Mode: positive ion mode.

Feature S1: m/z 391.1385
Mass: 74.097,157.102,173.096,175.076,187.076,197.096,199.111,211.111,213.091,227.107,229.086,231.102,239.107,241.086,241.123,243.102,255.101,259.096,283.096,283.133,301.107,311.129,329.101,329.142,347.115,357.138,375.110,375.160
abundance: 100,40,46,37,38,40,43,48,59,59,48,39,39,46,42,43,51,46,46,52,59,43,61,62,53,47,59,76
label: -,C12H13+,C12H13O+,C11H11O2+,C12H11O2+,C14H13O+ (C6H10O7 lost),-,C15H15O+ (C5H8O7 lost),C14H13O2+ (C6H10O6 lost),C15H15O2+ (C5H8O6 lost),C14H13O3+ (C6H10O5 lost),C14H15O3+ (C6H8O5 lost),C16H15O2+ (C4H8O6 lost),C15H13O3+ (C5H10O5 lost),C16H17O2+ (C4H6O6 lost),C15H15O3+ (C5H8O5 lost),C16H15O3+ (C4H8O5 lost),-,C17H15O4+ (C3H8O4 lost),C18H19O3+ (C2H4O5 lost),-,C19H19O4+ (CH4O4 lost),-,-,-,-,-,-
Call: The ion is C20H23O8+. Retention time: 3.0 min.

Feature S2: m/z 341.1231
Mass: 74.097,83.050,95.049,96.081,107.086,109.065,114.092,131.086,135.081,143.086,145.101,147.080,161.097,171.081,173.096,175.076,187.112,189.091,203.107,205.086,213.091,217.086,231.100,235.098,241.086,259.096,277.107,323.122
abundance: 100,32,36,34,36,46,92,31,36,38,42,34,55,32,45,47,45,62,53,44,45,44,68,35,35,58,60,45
label: -,C5H7O+,C6H7O+,-,C8H11+,C7H9O+,-,C10H11+,C9H11O+,C11H11+ (C5H10O8 lost),C11H13+ (C5H8O8 lost),C10H11O+ (C6H10O7 lost),C11H13O+ (C5H8O7 lost),C12H11O+ (C4H10O7 lost),C12H13O+ (C4H8O7 lost),C11H11O2+ (C5H10O6 lost),C13H15O+ (C3H6O7 lost),C12H13O2+ (C4H8O6 lost),C13H15O2+ (C3H6O6 lost),C12H13O3+ (C4H8O5 lost),C14H13O2+ (C2H8O6 lost),C13H13O3+ (C3H8O5 lost),-,C13H15O4+ (C3H6O4 lost),C15H13O3+ (CH8O5 lost),C15H15O4+ (CH6O4 lost),C15H17O5+ (CH2O2 + H2O lost),-
Call: Ion formula probably C16H21O8+. Retention time: 2.9 min.

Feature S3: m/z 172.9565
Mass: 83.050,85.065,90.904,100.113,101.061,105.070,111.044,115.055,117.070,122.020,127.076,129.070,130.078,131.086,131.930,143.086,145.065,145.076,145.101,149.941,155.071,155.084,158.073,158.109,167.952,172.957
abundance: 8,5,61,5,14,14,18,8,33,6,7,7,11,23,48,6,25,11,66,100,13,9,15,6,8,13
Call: Likely inorganic or metal-containing ion. Retention time: 2.8 min.

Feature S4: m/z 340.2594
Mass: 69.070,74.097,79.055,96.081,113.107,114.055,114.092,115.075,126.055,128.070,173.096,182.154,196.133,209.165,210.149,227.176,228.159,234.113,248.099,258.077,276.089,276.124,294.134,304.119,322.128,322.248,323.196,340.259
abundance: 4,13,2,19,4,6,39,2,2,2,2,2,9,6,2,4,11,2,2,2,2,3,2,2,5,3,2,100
label: C5H9+,C4H12N+,C6H7+,C6H10N+,C6H13N2+,C5H8NO2+,C6H12NO+,C6H11O2+,C6H8NO2+,C6H10NO2+,C12H13O+ (C6H21N3O2 lost),C11H20NO+ (C7H14N2O2 lost),C11H18NO2+ (C7H16N2O lost),C12H21N2O+ (C6H13NO2 lost),C12H20NO2+ (C6H14N2O lost),C12H23N2O2+ (C6H11NO lost),C12H22NO3+ (C6H12N2 lost),-,-,-,-,-,-,-,-,-,-,precursor
Call: Ion formula probably C18H34N3O3+. Retention time: 2.9 min.
Structure candidates, most likely first: 6-[6-(6-aminohexanoylamino)hexanoylamino]hexanoic acid, NCCCCCC(=O)NCCCCCC(=O)NCCCCCC(=O)O as [M+H-H2O]+ (0.18); O=C1CCCCCNC(=O)CCCCCNC(=O)CCCCCN1 as [M+H]+ (0.16); something else (0.66)

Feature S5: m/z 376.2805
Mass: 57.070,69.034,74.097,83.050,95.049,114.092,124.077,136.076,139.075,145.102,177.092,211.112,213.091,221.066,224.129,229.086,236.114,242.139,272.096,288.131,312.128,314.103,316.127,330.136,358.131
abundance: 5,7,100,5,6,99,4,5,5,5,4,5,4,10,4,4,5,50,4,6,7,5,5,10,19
label: C4H9+,C4H5O+,C4H12N+,C5H7O+,C6H7O+,C6H12NO+,C7H10NO+,C8H10NO+,-,C11H13+,C11H13O2+ (C7H25N3O3 lost),-,-,-,-,-,-,-,-,-,-,-,-,-,-
Call: Ion formula probably C18H38N3O5+. This ion alone may not settle the call. Retention time: 2.9 min.

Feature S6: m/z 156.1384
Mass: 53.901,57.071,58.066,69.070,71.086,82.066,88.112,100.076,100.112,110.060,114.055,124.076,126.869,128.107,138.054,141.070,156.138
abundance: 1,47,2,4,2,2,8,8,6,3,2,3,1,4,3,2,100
label: -,C4H9+ (C5H9NO lost),C3H8N+ (C6H10O lost),C5H9+ (C4H9NO lost),-,C5H8N+ (C4H10O lost),C5H14N+ (C4H4O lost),C5H10NO+ (C4H8 lost),C6H14N+ (C3H4O lost),-,-,-,-,C7H14NO+ (C2H4 lost),-,-,precursor
Call: Likely formula C9H17NO ([M+H]+, ion C9H18NO+). Retention time: 2.9 min.
Structure candidates for C9H17NO [M+H]+, most likely first: 3-methyl-N-(2-methylpropyl)but-2-enamide, CC(C)=CC(=O)NCC(C)C (0.06); N-(2-methylpropyl)pent-4-enamide, C=CCCC(=O)NCC(C)C (0.04); something else (0.90)

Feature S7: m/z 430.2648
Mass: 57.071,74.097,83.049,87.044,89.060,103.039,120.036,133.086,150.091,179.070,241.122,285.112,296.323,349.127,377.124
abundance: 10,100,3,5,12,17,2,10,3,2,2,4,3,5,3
label: C4H9+,-,-,C4H7O2+,C4H9O2+,C4H7O3+,-,C6H13O3+,-,-,-,-,-,-,-
Call: Ion formula probably C18H40NO10+. Retention time: 2.9 min.

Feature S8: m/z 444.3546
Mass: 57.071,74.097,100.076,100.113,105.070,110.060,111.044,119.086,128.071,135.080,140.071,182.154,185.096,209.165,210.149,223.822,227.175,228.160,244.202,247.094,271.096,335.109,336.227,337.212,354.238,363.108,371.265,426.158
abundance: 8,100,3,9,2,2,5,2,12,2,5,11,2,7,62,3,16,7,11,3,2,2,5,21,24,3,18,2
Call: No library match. No formula scored well. Low-mass fragments fit 128.071 C6H10NO2+, 111.044 C6H7O2+, 100.113 C6H14N+, 74.097 C4H12N+. Retention time: 2.8 min.

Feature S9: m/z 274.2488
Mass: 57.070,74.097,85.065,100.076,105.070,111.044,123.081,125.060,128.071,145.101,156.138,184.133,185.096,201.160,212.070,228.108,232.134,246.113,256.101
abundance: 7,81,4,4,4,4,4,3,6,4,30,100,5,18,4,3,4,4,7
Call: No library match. Candidate ion formulas, none certain: C14H32N3O2+ (59% of fragment height). Low-mass fragments fit 156.138 C9H18NO+, 74.097 C4H12N+, 57.070 C4H9+. Retention time: 2.9 min.

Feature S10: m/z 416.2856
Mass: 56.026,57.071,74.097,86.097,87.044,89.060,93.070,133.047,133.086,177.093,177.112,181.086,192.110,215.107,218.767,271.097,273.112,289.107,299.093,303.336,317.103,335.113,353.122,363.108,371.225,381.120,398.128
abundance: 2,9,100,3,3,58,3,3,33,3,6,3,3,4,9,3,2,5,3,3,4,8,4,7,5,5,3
label: -,C4H9+,-,-,-,C4H9O2+,-,-,C6H13O3+,-,C8H17O4+,-,-,-,-,-,-,-,-,-,-,-,-,-,-,-,-
Call: Ion formula probably C18H42NO9+. Retention time: 2.8 min.

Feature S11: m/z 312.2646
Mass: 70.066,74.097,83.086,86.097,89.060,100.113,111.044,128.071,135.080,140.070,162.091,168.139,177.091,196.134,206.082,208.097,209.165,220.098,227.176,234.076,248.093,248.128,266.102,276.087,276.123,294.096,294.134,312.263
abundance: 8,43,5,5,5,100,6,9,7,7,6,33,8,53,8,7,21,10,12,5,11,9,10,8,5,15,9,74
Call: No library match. Candidate ion formulas, none certain: C17H34N3O2+ (55% of fragment height). If right, neutral C17H33N3O2, [M+H]+. Under C17H34N3O2+: peaks explained: 227.176 C12H23N2O2+, 209.165 C12H21N2O+, 196.134 C11H18NO2+, 168.139 C10H18NO+, 162.091 C10H12NO+, 140.070 C7H10NO2+, 135.080 C9H11O+, 128.071 C6H10NO2+, 111.044 C6H7O2+, 100.113 C6H14N+, 86.097 C5H12N+, 83.086 C6H11+, 74.097 C4H12N+, 70.066 C4H8N+. Retention time: 2.8 min.

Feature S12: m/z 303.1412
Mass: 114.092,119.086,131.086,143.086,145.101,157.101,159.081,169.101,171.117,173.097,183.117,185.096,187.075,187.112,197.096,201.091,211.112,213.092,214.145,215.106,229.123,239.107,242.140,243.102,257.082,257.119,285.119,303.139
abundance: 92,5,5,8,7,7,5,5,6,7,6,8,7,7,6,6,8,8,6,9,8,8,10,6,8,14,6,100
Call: Reads as calcium adduct ion (CaC12H27N2O2S+). Retention time: 2.9 min.

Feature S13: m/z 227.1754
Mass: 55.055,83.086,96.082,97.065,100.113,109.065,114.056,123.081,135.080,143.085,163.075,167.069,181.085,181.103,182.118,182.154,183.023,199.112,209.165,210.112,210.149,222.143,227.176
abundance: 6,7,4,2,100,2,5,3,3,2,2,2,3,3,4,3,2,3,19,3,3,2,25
label: C4H7+ (C8H16N2O2 lost),C6H11+ (C6H12N2O2 lost),C6H10N+ (C6H13NO2 lost),-,C6H14N+ (C6H9NO2 lost),-,C5H8NO2+ (C7H15N lost),-,-,-,-,-,-,-,-,-,-,-,C12H21N2O+ (H2O lost),-,-,-,precursor
Call: Likely formula C12H22N2O2 ([M+H]+, ion C12H23N2O2+). Retention time: 2.7 min.

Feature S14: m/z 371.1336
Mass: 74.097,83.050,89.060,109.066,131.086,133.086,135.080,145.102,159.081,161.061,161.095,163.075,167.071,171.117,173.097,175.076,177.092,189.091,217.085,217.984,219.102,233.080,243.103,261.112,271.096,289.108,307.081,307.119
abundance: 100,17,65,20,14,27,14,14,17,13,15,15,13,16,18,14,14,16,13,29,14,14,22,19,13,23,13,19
label: -,C5H7O+,C4H9O2+,C7H9O+,C10H11+,C6H13O3+,C9H11O+,C11H13+,C11H11O+,C10H9O2+,-,C10H11O2+,C9H11O3+,C13H15+,C12H13O+ (C5H10O8 lost),C11H11O2+ (C6H12O7 lost),C11H13O2+ (C6H10O7 lost),C12H13O2+ (C5H10O7 lost),-,-,C13H15O3+ (C4H8O6 lost),-,C15H15O3+ (C2H8O6 lost),C15H17O4+ (C2H6O5 lost),-,C16H17O5+ (CH6O4 lost),-,C16H19O6+ (CH2O2 + H2O lost)
Call: Likely formula C17H22O9 ([M+H]+, ion C17H23O9+). Retention time: 2.9 min.

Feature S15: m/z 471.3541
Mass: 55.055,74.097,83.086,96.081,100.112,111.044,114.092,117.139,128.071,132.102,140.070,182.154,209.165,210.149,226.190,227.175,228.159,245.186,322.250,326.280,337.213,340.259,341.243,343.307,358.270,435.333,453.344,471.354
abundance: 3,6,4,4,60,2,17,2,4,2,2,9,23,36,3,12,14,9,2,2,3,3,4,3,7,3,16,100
label: C4H7+,C4H12N+,C6H11+,C6H10N+,C6H14N+,-,C6H12NO+,-,C6H10NO2+,-,-,C11H20NO+,C12H21N2O+,C12H20NO2+,-,C12H23N2O2+,C12H22NO3+,C12H25N2O3+,-,C18H36N3O2+ (C6H11NO3 lost),-,-,C18H33N2O4+ (C6H14N2O lost),-,C18H36N3O4+ (C6H11NO lost),C24H43N4O3+ (2 H2O lost),C24H45N4O4+ (H2O lost),precursor
Call: [M+H]+ of C24H46N4O5; a weak lead is NCCCCCCNC(=O)CCCCC(=O)NCCCCCCNC(=O)CCCCC(=O)O or something close to it. Retention time: 2.9 min.
Structure candidates for C24H46N4O5 [M+H]+, most likely first: NCCCCCCNC(=O)CCCCC(=O)NCCCCCCNC(=O)CCCCC(=O)O (0.40); something else (0.60)

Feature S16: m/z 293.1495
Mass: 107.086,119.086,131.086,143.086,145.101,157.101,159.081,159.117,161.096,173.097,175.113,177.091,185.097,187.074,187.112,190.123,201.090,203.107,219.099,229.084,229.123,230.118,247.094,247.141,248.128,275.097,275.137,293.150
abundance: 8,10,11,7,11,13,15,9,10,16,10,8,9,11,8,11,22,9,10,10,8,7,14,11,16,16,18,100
label: C8H11+ (C7H10N2O4 lost),C9H11+ (C6H10N2O4 lost),C10H11+ (C5H10N2O4 lost),C11H11+ (C4H10N2O4 lost),C11H13+ (C4H8N2O4 lost),C12H13+ (C3H8N2O4 lost),C11H11O+ (C4H10N2O3 lost),C12H15+ (C3H6N2O4 lost),C11H13O+ (C4H8N2O3 lost),C12H13O+ (C3H8N2O3 lost),C12H15O+ (C3H6N2O3 lost),C11H13O2+ (C4H8N2O2 lost),C13H13O+ (C2H8N2O3 lost),-,C13H15O+ (C2H6N2O3 lost),C12H16NO+ (C3H5NO3 lost),-,C13H15O2+ (C2H6N2O2 lost),-,-,-,C14H16NO2+ (CH5NO2 lost),-,-,C14H18NO3+ (CH3NO lost),-,-,precursor
Call: The ion is C15H21N2O4+. This scan alone may not settle the call. Retention time: 2.9 min.
Structure candidates for C15H20N2O4 [M+H]+, most likely first: Bripiodionen, CC(C)C1OC(=C2C(=O)C(CC(N)=O)N=C2O)C=CC1C (0.15); Epiderstatin, CC1CC(C)C(O)=NC1=CC(=O)CC1CC(=O)N=C(O)C1 (0.11); CC1CC(C)C(O)=C(C(=N)CC2CC(=O)NC(=O)C2)C1=O (0.03); something else (0.71)

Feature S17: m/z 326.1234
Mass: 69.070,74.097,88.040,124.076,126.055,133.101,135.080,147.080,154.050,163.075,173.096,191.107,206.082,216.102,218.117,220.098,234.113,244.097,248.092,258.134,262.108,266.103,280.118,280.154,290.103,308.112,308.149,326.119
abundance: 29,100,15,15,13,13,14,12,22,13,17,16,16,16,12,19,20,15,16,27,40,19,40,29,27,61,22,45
label: C5H9+,C4H12N+,C3H6NO2+,C7H10NO+,C6H8NO2+,C10H13+ (C5H7NO7 lost),C9H11O+ (C6H9NO6 lost),C10H11O+ (C5H9NO6 lost),C7H8NO3+ (C8H12O4 lost),C10H11O2+ (C5H9NO5 lost),C12H13O+ (C3H7NO6 lost),C12H15O2+ (C3H5NO5 lost),C11H12NO3+ (C4H8O4 lost),C13H14NO2+ (C2H6O5 lost),-,C12H14NO3+ (C3H6O4 lost),C13H16NO3+ (C2H4O4 lost),C14H14NO3+ (CH6O4 lost),C13H14NO4+ (C2H6O3 lost),-,C14H16NO4+ (CH2O2 + H2O lost),C13H16NO5+ (C2H4O2 lost),C14H18NO5+ (CH2O2 lost),-,C15H16NO5+ (2 H2O lost),-,-,-
Call: Likely formula C15H19NO7 ([M+H]+, ion C15H20NO7+). Retention time: 2.7 min.

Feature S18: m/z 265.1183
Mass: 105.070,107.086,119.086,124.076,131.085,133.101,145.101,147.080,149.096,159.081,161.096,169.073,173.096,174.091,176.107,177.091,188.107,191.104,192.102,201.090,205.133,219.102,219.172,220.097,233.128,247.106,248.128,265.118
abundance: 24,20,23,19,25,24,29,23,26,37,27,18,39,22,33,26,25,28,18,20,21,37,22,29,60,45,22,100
label: C8H9+ (C5H8N2O4 lost),C8H11+ (C5H6N2O4 lost),C9H11+ (C4H6N2O4 lost),C7H10NO+ (C6H7NO3 lost),C10H11+ (C3H6N2O4 lost),C10H13+ (C3H4N2O4 lost),C11H13+ (C2H4N2O4 lost),C10H11O+ (C3H6N2O3 lost),C10H13O+ (C3H4N2O3 lost),C11H11O+ (C2H6N2O3 lost),C11H13O+ (C2H4N2O3 lost),C8H11NO3+•,C12H13O+ (CH4N2O3 lost),C11H12NO+ (C2H5NO3 lost),C11H14NO+ (C2H3NO3 lost),C11H13O2+ (C2H4N2O2 lost),C12H14NO+ (CH3NO3 lost),-,C11H14NO2+ (C2H3NO2 lost),-,-,-,-,C12H14NO3+ (CH3NO lost),-,-,-,precursor
Call: Ion formula probably C13H17N2O4+. Retention time: 2.7 min.

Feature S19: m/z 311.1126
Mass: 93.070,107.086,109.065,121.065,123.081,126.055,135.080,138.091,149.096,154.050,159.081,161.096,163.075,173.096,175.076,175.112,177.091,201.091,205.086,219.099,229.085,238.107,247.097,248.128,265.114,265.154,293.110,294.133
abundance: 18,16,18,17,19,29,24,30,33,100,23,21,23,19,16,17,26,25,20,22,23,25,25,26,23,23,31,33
label: C7H9+,C8H11+,C7H9O+,C8H9O+ (C7H10O6 lost),C8H11O+ (C7H8O6 lost),-,C9H11O+ (C6H8O6 lost),-,C10H13O+ (C5H6O6 lost),-,C11H11O+ (C4H8O6 lost),C11H13O+ (C4H6O6 lost),C10H11O2+ (C5H8O5 lost),C12H13O+ (C3H6O6 lost),C11H11O2+ (C4H8O5 lost),C12H15O+ (C3H4O6 lost),C11H13O2+ (C4H6O5 lost),C13H13O2+ (C2H6O5 lost),C12H13O3+ (C3H6O4 lost),-,-,-,C14H15O4+ (CH2O2 + H2O lost),-,-,-,-,-
Call: Likely formula C15H18O7 ([M+H]+, ion C15H19O7+). Retention time: 2.7 min.

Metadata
Source given for the study: environmental samples
MS platform: Q Exactive HF
Preparation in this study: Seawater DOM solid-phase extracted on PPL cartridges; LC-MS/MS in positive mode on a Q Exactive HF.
Setting: incubation experiment E1
Extract: PPL solid-phase extraction
Material: seawater dissolved organic matter
Method: LC-MS/MS positive mode, Q Exactive HF
Study: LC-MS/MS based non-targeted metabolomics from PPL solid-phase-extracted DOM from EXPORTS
Keywords: DOM, LC-MS/MS
MassIVE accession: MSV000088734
